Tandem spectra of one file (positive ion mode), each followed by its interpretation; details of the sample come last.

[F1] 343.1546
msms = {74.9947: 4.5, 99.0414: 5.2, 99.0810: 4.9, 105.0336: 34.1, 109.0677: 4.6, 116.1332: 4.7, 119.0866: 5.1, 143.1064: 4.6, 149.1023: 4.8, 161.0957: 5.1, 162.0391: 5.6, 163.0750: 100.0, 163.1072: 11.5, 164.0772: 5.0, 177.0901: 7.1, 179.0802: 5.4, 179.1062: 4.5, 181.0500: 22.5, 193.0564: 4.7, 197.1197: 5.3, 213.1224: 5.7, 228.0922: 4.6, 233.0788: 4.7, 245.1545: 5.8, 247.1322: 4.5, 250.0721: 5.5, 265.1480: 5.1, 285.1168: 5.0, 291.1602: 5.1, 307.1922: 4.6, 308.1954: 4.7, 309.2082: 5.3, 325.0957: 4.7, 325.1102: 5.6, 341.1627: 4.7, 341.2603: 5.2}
Tentatively Di(propylene glycol) dibenzoate, CC(COCC(C)OC(=O)c1ccccc1)OC(=O)c1ccccc1 (C20H22O5, [M+H]+). Confidence 0.54. Elutes at 154 s.
Structure candidates for C20H22O5 [M+H]+, most likely first: Di(propylene glycol) dibenzoate, CC(COCC(C)OC(=O)c1ccccc1)OC(=O)c1ccccc1, p=0.54; 3-(3-benzoyloxypropoxy)propyl benzoate, O=C(OCCCOCCCOC(=O)c1ccccc1)c1ccccc1, p=0.07; 2-(2-benzoyloxypropoxy)propyl benzoate, CC(COC(=O)c1ccccc1)OCC(C)OC(=O)c1ccccc1, p=0.06; other, p=0.33
Annotated peaks: 247.1322 C15H19O3+ loss of C5H4O2; 245.1545 C16H21O2+ loss of C4H2O3; 181.0500 C9H9O4+ loss of C11H14O; 179.1062 C11H15O2+ loss of C9H8O3; 177.0901 C11H13O2+ loss of C9H10O3; 163.0750 C10H11O2+ loss of C10H12O3; 161.0957 C11H13O+ loss of C9H10O4; 143.1064 C8H15O2+; 119.0866 C9H11+; 105.0336 C7H5O+; 99.0810 C6H11O+

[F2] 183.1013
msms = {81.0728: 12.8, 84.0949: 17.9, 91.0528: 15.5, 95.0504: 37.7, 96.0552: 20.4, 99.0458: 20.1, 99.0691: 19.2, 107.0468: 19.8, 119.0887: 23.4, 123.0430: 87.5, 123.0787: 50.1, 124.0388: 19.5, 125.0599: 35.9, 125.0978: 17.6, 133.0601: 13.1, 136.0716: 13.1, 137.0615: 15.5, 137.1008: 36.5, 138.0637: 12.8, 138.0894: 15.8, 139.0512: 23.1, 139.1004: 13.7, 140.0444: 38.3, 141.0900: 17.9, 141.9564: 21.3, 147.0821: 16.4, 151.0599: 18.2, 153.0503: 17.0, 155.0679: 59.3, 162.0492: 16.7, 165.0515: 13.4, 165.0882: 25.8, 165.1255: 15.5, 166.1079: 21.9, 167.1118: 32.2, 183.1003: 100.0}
Tentative composition C10H15O3+. Much of the strong signal is not assigned to this ion. Elutes at 153 s.

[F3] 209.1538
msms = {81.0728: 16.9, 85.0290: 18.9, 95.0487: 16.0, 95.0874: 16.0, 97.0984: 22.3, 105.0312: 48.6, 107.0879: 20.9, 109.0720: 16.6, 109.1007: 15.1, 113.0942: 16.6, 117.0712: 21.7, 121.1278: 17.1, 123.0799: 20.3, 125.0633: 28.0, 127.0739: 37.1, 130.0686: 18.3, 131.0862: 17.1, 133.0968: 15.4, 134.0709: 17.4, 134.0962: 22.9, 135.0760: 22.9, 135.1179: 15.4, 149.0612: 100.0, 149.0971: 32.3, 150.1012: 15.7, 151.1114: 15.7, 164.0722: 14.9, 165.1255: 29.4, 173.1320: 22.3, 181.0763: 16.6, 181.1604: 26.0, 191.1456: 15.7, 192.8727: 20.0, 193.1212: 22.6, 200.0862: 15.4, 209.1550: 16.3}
Tentative composition C13H21O2+. Much of the strong signal is not assigned to this ion. Elutes at 168 s.

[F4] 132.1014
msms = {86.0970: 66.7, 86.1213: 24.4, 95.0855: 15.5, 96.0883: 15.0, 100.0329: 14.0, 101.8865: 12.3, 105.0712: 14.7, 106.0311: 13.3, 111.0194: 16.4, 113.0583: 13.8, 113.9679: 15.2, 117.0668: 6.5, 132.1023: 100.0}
Composition C6H14NO2+; not identified further. This scan alone may not settle the call. Elutes at 170 s.

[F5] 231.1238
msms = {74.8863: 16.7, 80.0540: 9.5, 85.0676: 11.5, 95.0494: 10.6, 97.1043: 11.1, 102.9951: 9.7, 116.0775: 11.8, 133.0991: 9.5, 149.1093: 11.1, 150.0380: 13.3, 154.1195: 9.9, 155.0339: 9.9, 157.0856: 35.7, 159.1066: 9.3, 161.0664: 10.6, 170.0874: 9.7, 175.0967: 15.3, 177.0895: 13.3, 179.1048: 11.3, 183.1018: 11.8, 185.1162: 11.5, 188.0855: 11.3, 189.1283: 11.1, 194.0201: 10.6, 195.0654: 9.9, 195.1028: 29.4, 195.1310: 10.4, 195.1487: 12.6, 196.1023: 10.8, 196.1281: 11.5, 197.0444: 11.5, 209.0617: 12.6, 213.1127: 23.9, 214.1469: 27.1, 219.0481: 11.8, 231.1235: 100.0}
Tentative composition C11H19O5+. Elutes at 157 s.

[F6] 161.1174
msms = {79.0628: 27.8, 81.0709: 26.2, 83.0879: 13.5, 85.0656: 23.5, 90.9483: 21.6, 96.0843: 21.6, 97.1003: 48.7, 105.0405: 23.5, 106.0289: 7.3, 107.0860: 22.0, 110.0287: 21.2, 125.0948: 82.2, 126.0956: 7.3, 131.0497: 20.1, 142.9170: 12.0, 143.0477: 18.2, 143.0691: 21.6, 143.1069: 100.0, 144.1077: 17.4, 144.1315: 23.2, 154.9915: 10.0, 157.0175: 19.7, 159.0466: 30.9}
Likely formula C8H16O3 ([M+H]+, ion C8H17O3+). Elutes at 167 s.

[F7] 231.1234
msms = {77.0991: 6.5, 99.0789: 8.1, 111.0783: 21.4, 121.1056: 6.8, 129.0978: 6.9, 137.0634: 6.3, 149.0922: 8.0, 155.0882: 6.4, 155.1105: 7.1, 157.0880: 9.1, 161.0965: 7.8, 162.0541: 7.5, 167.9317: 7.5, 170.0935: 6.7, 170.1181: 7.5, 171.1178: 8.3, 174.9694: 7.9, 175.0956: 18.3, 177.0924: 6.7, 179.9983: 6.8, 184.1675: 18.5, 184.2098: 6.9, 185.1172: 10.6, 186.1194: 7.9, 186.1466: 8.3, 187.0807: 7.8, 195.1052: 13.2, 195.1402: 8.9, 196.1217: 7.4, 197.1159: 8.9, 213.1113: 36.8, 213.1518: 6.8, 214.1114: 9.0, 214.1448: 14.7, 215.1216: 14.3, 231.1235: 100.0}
Tentative composition C11H19O5+. Elutes at 161 s.

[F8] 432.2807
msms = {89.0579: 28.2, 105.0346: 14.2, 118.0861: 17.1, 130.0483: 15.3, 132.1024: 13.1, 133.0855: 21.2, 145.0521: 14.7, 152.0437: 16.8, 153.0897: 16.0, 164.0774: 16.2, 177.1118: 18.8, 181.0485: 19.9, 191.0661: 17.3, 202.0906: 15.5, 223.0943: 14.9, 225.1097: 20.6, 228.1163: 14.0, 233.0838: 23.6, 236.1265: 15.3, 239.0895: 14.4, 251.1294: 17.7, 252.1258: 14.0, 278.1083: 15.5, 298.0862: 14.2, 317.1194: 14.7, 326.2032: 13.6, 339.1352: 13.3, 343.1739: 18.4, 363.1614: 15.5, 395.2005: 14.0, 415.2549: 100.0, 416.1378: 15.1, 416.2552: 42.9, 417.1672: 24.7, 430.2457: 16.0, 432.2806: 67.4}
Tentative composition C18H42NO10+. This scan alone may not settle the call. Elutes at 154 s.

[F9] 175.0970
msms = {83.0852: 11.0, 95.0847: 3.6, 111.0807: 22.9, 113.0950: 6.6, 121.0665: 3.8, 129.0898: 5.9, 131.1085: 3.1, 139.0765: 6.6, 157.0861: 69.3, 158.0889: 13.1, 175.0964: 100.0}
Likely formula C8H14O4 ([M+H]+, ion C8H15O4+). This scan alone may not settle the call. Confidence 0.92. Elutes at 159 s.
Structure candidates for C8H14O4 [M+H]+, most likely first: Suberic acid, O=C(O)CCCCCCC(=O)O, p=0.14; other, p=0.86
Annotated peaks: 175.0964 C8H15O4+ (precursor); 157.0861 C8H13O3+ loss of H2O; 111.0807 C7H11O+ loss of CH2O2 + H2O; 95.0847 C7H11+ loss of CH4O4; 83.0852 C6H11+ loss of C2H4O4

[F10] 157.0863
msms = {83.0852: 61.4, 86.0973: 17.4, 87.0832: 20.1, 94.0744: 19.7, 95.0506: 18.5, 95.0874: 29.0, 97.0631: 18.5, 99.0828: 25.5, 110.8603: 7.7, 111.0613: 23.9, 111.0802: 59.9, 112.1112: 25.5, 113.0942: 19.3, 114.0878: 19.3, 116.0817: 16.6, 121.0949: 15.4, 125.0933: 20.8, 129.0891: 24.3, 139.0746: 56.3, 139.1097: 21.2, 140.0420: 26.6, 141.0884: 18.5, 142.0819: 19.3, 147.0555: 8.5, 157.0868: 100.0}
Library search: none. No confident formula. Precursor loses H2O to 139.0746, CH2O2 to 111.0802, C2H2O3 to 83.0852. By mass alone: 83.0852 C6H11+. Elutes at 159 s.

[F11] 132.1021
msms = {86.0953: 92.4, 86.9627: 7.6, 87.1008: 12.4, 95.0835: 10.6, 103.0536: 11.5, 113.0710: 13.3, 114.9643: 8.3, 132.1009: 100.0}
Composition C6H14NO2+; not identified further. This scan alone may not settle the call. Elutes at 169 s.

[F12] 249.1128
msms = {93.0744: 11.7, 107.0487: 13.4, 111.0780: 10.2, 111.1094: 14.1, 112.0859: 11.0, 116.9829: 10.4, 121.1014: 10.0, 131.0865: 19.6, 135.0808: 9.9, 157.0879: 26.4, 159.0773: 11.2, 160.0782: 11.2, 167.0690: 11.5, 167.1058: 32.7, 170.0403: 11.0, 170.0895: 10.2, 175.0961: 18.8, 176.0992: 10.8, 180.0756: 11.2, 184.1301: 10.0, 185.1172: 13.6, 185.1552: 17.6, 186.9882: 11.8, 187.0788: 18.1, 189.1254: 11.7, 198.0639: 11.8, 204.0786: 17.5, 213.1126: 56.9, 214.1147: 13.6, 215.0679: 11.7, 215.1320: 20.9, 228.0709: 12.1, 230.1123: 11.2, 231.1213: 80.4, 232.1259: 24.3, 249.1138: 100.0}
Composition C14H17O4+; not identified further. This scan alone may not settle the call. Much of the strong signal is not assigned to this ion. Elutes at 158 s.

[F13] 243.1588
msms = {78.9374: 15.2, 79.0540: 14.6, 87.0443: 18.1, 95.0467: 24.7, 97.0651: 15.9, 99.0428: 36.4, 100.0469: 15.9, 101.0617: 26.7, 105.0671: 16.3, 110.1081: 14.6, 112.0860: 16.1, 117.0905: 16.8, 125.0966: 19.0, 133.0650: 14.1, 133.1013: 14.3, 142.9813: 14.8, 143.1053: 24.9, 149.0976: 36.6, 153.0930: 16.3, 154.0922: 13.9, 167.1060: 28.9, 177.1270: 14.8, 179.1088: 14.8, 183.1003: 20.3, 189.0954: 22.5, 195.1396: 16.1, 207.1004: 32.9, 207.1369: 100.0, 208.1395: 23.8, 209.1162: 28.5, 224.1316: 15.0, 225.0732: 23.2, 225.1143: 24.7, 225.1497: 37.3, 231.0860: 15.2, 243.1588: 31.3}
Tentative composition C13H23O4+. Elutes at 149 s.

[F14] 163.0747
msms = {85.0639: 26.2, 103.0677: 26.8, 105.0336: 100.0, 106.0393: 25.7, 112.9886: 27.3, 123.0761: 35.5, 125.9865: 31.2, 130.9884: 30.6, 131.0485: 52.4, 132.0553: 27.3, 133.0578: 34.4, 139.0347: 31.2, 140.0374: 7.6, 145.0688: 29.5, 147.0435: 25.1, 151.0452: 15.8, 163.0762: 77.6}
Composition C10H11O2+; not identified further. This scan alone may not settle the call. Elutes at 144 s.

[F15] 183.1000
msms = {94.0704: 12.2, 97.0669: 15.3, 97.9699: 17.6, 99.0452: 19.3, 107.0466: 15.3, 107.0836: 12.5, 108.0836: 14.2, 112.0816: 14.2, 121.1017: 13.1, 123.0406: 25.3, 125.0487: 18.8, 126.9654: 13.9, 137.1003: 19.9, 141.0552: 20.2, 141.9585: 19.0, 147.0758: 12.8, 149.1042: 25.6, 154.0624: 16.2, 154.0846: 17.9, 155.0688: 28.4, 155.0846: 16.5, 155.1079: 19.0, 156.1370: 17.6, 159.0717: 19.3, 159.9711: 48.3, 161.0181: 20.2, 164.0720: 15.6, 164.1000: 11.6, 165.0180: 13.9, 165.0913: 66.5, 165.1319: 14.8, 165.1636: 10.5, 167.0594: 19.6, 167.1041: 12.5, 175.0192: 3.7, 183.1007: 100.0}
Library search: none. No confident formula. Precursor loses C2H4 to 155.0688. Elutes at 167 s.

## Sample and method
Organism or sample type: Homo sapiens
Mass spectrometer: maXis
Study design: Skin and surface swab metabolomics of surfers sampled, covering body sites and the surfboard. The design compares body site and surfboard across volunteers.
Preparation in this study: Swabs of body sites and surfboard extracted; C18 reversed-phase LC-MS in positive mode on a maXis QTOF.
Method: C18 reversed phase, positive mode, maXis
Material: skin swab: Eye
Title: Surferbiome Ireland
